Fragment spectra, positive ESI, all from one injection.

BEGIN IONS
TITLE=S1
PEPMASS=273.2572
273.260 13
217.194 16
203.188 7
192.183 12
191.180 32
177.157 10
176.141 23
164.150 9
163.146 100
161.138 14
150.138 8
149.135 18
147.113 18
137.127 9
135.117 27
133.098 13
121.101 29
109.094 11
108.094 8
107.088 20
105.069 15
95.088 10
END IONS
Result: Ion formula C20H33+; adduct and structure open. Much of the strong signal is not assigned to this ion. Elutes at 448 s.

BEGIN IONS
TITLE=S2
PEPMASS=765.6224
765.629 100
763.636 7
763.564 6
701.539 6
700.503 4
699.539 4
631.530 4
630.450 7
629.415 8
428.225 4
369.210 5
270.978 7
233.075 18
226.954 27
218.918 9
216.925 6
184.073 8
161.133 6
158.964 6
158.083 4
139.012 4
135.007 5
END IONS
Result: By mass alone: 161.133 C12H17+, 139.012 C5H3N2O3+. Elutes at 634 s.

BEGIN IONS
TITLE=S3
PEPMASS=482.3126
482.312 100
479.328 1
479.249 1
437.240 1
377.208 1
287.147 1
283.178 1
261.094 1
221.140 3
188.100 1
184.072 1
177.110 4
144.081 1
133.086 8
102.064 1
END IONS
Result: By mass alone: 144.081 C10H10N+, 102.064 C3H8N3O+. Elutes at 424 s.

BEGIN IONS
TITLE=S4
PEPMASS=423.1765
423.177 100 precursor
421.278 3
421.217 1
420.279 3
365.139 2
365.112 1
341.263 1
302.141 4
301.139 17 C16H22NaO4+
184.072 1
163.071 1
163.016 1
133.072 1
106.057 1
105.032 1 C5H6NaO+
END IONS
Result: Ion formula probably C23H28NaO6+. A better scan would help confirm this. Elutes at 391 s.

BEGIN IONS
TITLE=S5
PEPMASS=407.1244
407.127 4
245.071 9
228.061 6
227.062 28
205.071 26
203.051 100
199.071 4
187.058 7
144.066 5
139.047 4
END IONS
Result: Neutral losses: C6H12O6 to 227.062. Candidate ion formulas, none certain: C19H23N2O6S+ (97% of fragment height). Elutes at 17 s.

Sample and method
Source given for the study: animalia
Instrument: maXis
Preparation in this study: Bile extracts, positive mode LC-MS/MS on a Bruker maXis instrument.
Material: bile
Method: positive mode LC-MS/MS, maXis
Title: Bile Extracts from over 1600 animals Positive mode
